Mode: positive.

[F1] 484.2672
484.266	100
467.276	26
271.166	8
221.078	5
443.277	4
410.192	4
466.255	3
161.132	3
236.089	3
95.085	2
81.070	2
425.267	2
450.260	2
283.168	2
Tentative composition C26H39NNaO6+. A better scan would help confirm this. Eluted at 359 s.

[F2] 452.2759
452.276	100 "C26H39NNaO4+ (precursor)"
175.123	64
311.258	23 "C19H35O3+ loss of C7H4NNaO"
393.260	15
236.089	14 "C10H15NNaO4+"
337.234	12 "C18H34NaO4+ loss of C8H5N"
434.267	10
176.126	10
194.117	9 "C11H16NO2+"
135.117	8 "C10H15+"
95.085	8 "C7H11+"
81.070	7 "C6H9+"
93.070	7 "C7H9+"
107.085	7 "C8H11+"
Composition C26H39NNaO4+; not identified further. Likely class: Pyrrolidines. A better scan would help confirm this. Eluted at 360 s.

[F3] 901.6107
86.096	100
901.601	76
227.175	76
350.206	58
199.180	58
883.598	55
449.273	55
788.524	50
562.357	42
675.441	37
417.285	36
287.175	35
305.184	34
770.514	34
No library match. No formula scored well. By mass alone: 86.096 C5H12N+. Eluted at 361 s.

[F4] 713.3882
162.091	100 "C10H12NO+"
134.096	92 "C9H12N+"
190.086	50 "C11H12NO2+"
393.216	27 "C24H29N2O3+"
365.221	12 "C23H29N2O2+"
482.264	11 "C27H36N3O5+"
205.133	9 "C12H17N2O+"
233.128	8 "C13H17N2O2+"
105.070	6 "C8H9+"
107.049	6 "C7H7O+"
136.075	6 "C8H10NO+"
325.154	5 "C19H21N2O3+"
163.094	5
394.220	4
Tentative composition C41H53N4O7+. Eluted at 361 s.

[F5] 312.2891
294.279	100 "C19H36NO+ loss of H2O"
86.060	81 "C4H8NO+"
95.085	26 "C7H11+"
69.070	21 "C5H9+"
81.070	19 "C6H9+"
83.085	14 "C6H11+"
109.101	14 "C8H13+"
295.282	12
264.268	12 "C18H34N+ loss of CH4O2"
67.054	11 "C5H7+"
97.101	11 "C7H13+"
133.101	9 "C10H13+ loss of C9H25NO2"
276.268	9 "C19H34N+ loss of 2 H2O"
56.050	9 "C3H6N+"
Tentatively the lipid SPB 19:2;O2 (C19H37NO2, [M+H]+). Eluted at 364 s.

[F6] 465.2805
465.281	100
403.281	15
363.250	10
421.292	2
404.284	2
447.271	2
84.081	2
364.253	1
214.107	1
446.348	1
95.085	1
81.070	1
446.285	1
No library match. No formula scored well. Mass differences fit H2O to 447.271, CO2 to 421.292. By mass alone: 84.081 C5H10N+. Eluted at 365 s.

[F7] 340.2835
62.060	100 "C2H8NO+"
322.273	97 "C20H36NO2+ loss of H2O"
340.283	73 "C20H38NO3+ (precursor)"
299.197	65
81.070	61 "C6H9+"
95.085	54 "C7H11+"
67.054	49 "C5H7+"
69.070	43 "C5H9+"
109.101	30 "C8H13+"
83.085	30 "C6H11+"
82.073	30
96.089	26
55.054	26 "C4H7+"
162.136	23
C20H38NO3+; most likely C20H37NO3 as [M+H]+. No structure assigned. Eluted at 366 s.

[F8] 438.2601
438.261	100 "C25H37NNaO4+ (precursor)"
222.073	15 "C9H13NNaO4+"
420.250	10 "C25H35NNaO3+ loss of H2O"
257.187	5 "C16H26NaO+ loss of C9H11NO3"
306.278	3
109.101	2 "C8H13+"
283.168	2 "C19H23O2+ loss of C6H14NNaO2"
81.070	2 "C6H9+"
421.263	2
95.085	2 "C7H11+"
281.153	2 "C19H21O2+ loss of C6H16NNaO2"
366.203	2 "C21H29NNaO3+ loss of C4H8O"
69.070	2 "C5H9+"
107.085	2 "C8H11+"
C25H37NNaO4+; most likely C25H37NO4 as [M+Na]+. No structure assigned. Eluted at 366 s.

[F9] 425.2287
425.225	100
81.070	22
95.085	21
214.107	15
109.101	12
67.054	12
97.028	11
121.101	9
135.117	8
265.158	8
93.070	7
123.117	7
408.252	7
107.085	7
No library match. No formula scored well. By mass alone: 135.117 C10H15+, 123.117 C9H15+, 109.101 C8H13+, 107.085 C8H11+, 97.028 C5H5O2+, 95.085 C7H11+, 93.070 C7H9+, 81.070 C6H9+, 67.054 C5H7+. Eluted at 366 s.

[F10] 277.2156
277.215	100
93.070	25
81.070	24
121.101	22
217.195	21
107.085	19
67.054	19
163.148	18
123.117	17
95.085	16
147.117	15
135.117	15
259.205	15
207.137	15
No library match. No formula scored well. Mass differences fit H2O to 259.205, C2H4O2 to 217.195. By mass alone: 163.148 C12H19+, 147.117 C11H15+, 135.117 C10H15+, 123.117 C9H15+, 107.085 C8H11+, 95.085 C7H11+, 93.070 C7H9+, 81.070 C6H9+, 67.054 C5H7+. Eluted at 368 s.

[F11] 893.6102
447.309	100 "C27H43O5+"
411.288	48 "C27H39O3+"
429.299	46 "C27H41O4+"
269.190	46 "C19H25O+"
113.059	23 "C6H9O2+"
85.065	16 "C5H9O+"
448.313	15
393.279	13 "C27H37O2+"
299.236	11 "C21H31O+"
430.302	7
412.292	7
371.257	7 "C24H35O3+"
353.247	7 "C24H33O2+"
267.173	6 "C19H23O+"
Tentative composition C54H85O10+. Eluted at 368 s.

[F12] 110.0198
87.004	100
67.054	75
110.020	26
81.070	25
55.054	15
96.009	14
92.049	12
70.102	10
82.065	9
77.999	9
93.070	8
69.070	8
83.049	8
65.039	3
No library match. No formula scored well. Eluted at 369 s.

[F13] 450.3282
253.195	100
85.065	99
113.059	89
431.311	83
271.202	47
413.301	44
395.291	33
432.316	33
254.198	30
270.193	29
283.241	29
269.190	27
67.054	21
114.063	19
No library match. No formula scored well. By mass alone: 113.059 C6H9O2+, 85.065 C5H9O+, 67.054 C5H7+. Eluted at 370 s.

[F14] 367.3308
306.278	100 "C20H36NO+ loss of C2H7NO"
367.331	40 "C22H43N2O2+ (precursor)"
350.304	18 "C22H40NO2+ loss of NH3"
307.282	14
88.076	5 "C4H10NO+"
95.085	3
351.307	3
81.070	2
[M+H]+ of C22H42N2O2; a weak lead is N-[2-(2-hydroxyethylamino)ethyl]octadeca-9,12-dienamide, CCCCCC=CCC=CCCCCCCCC(=O)NCCNCCO or something close to it. Likely class: Carboximidic acids and derivatives. Eluted at 371 s.
Structure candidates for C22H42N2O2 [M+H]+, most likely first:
N-[2-(2-hydroxyethylamino)ethyl]octadeca-9,12-dienamide, CCCCCC=CCC=CCCCCCCCC(=O)NCCNCCO (51%)
none of these (49%)

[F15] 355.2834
81.070	100 "C6H9+"
95.085	99 "C7H11+"
263.237	89 "C18H31O+ loss of C3H8O3"
245.226	77 "C18H29+ loss of C3H10O4"
109.101	68 "C8H13+"
67.054	58 "C5H7+"
337.273	58 "C21H37O3+ loss of H2O"
121.101	46
123.117	43 "C9H15+"
69.070	41 "C5H9+"
83.085	41 "C6H11+"
135.117	32 "C10H15+"
107.085	31 "C8H11+"
97.101	31 "C7H13+"
C21H39O4+; most likely C21H38O4 as [M+H]+. No structure assigned. Eluted at 373 s.

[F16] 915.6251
86.096	100 "C5H12N+"
227.175	88 "C12H23N2O2+"
463.290	69
199.180	63 "C11H23N2O+"
350.206	56 "C18H28N3O4+"
915.624	53 "C48H83N8O9+ (precursor)"
576.373	47 "C30H50N5O6+"
802.540	47 "C42H72N7O8+ loss of C6H11NO"
897.614	44 "C48H81N8O8+ loss of H2O"
784.530	40 "C42H70N7O7+ loss of C6H13NO2"
689.456	39
417.285	39
287.174	38 "C17H23N2O2+"
305.184	36
Tentative composition C48H83N8O9+. A better scan would help confirm this. Eluted at 374 s.

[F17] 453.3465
175.123	100 "C11H15N2+"
81.070	17 "C6H9+"
95.085	17 "C7H11+"
67.054	12 "C5H7+"
279.231	9 "C18H31O2+ loss of C11H14N2"
282.278	7 "C18H36NO+ loss of C11H9NO"
109.101	6 "C8H13+"
176.126	6
123.117	5 "C9H15+"
137.132	4 "C10H17+"
173.132	3
453.348	2 "C29H45N2O2+ (precursor)"
313.273	2
Tentative composition C29H45N2O2+. Eluted at 375 s.

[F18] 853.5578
135.117	100 "C10H15+"
121.101	96
107.085	89 "C8H11+"
95.085	87 "C7H11+"
81.070	83 "C6H9+"
147.116	74 "C11H15+"
149.132	68 "C11H17+"
93.070	67 "C7H9+"
109.101	65 "C8H13+"
133.101	58 "C10H13+"
119.085	55 "C9H11+"
159.116	54 "C12H15+"
161.132	53 "C12H17+"
173.132	47 "C13H17+"
Tentative composition C54H77O8+. This ion alone may not settle the call. Eluted at 375 s.

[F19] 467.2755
467.275	100 "C27H40NaO5+ (precursor)"
450.262	2
425.265	2 "C25H38NaO4+ loss of C2H2O"
427.284	1 "C27H39O4+ loss of HNaO"
367.263	1 "C25H35O2+ loss of C2H5NaO3"
218.115	1
407.255	1 "C25H36NaO3+ loss of C2H4O2"
111.080	1 "C7H11O+"
182.092	1
210.087	1
83.085	1 "C6H11+"
406.270	1 "C24H38O5+•"
95.085	1 "C7H11+"
349.251	1 "C25H33O+ loss of C2H7NaO4"
Composition C27H40NaO5+; not identified further. A better scan would help confirm this. Eluted at 376 s.
Structure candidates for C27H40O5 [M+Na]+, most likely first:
COC(=O)CCC(C)C1CCC2C3CCC4CC(OC(C)=O)CCC4(C)C3=CC(=O)C12C (10%)
none of these (90%)

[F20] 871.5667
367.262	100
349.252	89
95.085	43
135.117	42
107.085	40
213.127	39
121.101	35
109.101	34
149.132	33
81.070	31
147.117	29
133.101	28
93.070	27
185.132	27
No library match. No formula scored well. By mass alone: 149.132 C11H17+, 147.117 C11H15+, 135.117 C10H15+, 133.101 C10H13+, 109.101 C8H13+, 107.085 C8H11+, 95.085 C7H11+, 93.070 C7H9+, 81.070 C6H9+. Eluted at 376 s.

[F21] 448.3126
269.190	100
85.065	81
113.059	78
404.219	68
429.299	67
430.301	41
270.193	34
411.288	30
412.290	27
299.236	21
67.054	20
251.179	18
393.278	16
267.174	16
Tentative composition C27H43O5+. The selected precursor is its M+1 isotope peak. Eluted at 377 s.

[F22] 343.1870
299.197	100 "C18H28NaO2+ loss of CO2"
343.187	76 "C19H28NaO4+ (precursor)"
300.201	10
60.045	9
340.223	5
284.295	5
302.305	4
325.177	4
88.075	3
95.085	3
81.070	2
109.101	2
280.264	2
C19H28NaO4+; most likely C19H28O4 as [M+Na]+. No structure assigned. Eluted at 378 s.

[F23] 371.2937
74.060	100
371.294	77 "C25H39O2+ (precursor)"
353.283	62 "C25H37O+ loss of H2O"
95.085	37 "C7H11+"
330.203	34
81.070	34 "C6H9+"
330.299	33
109.101	32 "C8H13+"
107.085	31 "C8H11+"
119.085	31 "C9H11+"
121.101	28
135.117	28 "C10H15+"
123.117	24 "C9H15+"
147.117	22 "C11H15+"
Composition C25H39O2+; not identified further. Eluted at 379 s.

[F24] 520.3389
184.073	100 "C5H15NO4P+"
104.107	38 "C5H14NO+"
306.278	20 "C20H36NO+"
86.096	16 "C5H12N+"
520.338	14 "C26H51NO7P+ (precursor)"
146.981	13
460.251	6
314.276	5
125.000	4 "C2H6O4P+"
86.060	4
502.327	3
60.081	3
307.282	3
185.077	2
C26H51NO7P+; most likely C26H50NO7P as [M+H]+. No structure assigned. Likely class: Glycerophospholipids. Eluted at 379 s.

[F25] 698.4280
265.252	100 "C18H33O+"
427.304	80 "C24H43O6+"
409.294	61
85.028	54 "C4H5O2+"
93.054	50 "C3H9O3+"
95.085	50 "C7H11+"
145.049	46 "C6H9O4+"
163.060	43 "C6H11O5+"
81.070	42 "C6H9+"
373.273	40 "C24H37O3+"
391.284	40
127.039	38 "C6H7O3+"
121.101	37
91.039	35 "C3H7O3+"
C33H64NO14+; most likely C33H60O14 as [M+NH4]+. No structure assigned. Eluted at 380 s.

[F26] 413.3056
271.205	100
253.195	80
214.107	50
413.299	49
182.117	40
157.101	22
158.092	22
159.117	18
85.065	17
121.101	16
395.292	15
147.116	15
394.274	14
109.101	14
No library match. No formula scored well. By mass alone: 159.117 C12H15+, 158.092 C6H12N3O2+, 157.101 C12H13+, 147.116 C11H15+, 109.101 C8H13+, 85.065 C5H9O+. Eluted at 380 s.

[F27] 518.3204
146.981	100 "C2H5NaO4P+"
459.247	53 "C21H41NaO7P+ loss of C3H9N"
313.273	45 "C19H37O3+"
518.320	35 "C24H50NNaO7P+ (precursor)"
86.096	33 "C5H12N+"
57.070	9 "C4H9+"
71.085	8 "C5H11+"
85.101	6 "C6H13+"
95.085	6 "C7H11+"
314.276	5
460.251	5
83.085	4 "C6H11+"
81.070	4
109.101	3
Probably LPC 16:0, C24H50NO7P, as [M+Na]+. Eluted at 381 s.

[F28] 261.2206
261.221	100 "C18H29O+ (precursor)"
243.210	59 "C18H27+ loss of H2O"
161.132	30 "C12H17+ loss of C6H12O"
121.101	21
135.117	17 "C10H15+ loss of C8H14O"
163.148	16 "C12H19+ loss of C6H10O"
107.085	15 "C8H11+ loss of C10H18O"
149.132	14 "C11H17+ loss of C7H12O"
95.085	14 "C7H11+ loss of C11H18O"
81.070	13 "C6H9+ loss of C12H20O"
93.070	13 "C7H9+ loss of C11H20O"
173.132	13 "C13H17+ loss of C5H12O"
105.070	12 "C8H9+ loss of C10H20O"
145.101	11 "C11H13+ loss of C7H16O"
Tentatively the lipid FA 18:3 (C18H30O2, [M+H-H2O]+). Eluted at 381 s.

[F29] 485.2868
313.273	100 "C19H37O3+ loss of C3H9O6P"
57.070	15 "C4H9+"
71.085	13 "C5H11+"
314.276	10
95.085	10 "C7H11+"
85.101	9 "C6H13+"
407.257	9
311.200	8
485.283	6 "C22H46O9P+ (precursor)"
81.070	6 "C6H9+"
83.085	6 "C6H11+"
109.101	5 "C8H13+"
57.034	5 "C3H5O+"
69.070	4
Tentatively the lipid LPG 16:0 (C22H45O9P, [M+H]+). Eluted at 382 s.

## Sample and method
Organism or sample type: Alternaria
MS platform: Q Exactive
Time: 3 weeks
Extract: ethyl acetate
Method: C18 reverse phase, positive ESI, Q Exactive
Material: fungal culture extract
Study: Chemical and Genetic Fungal Diversity
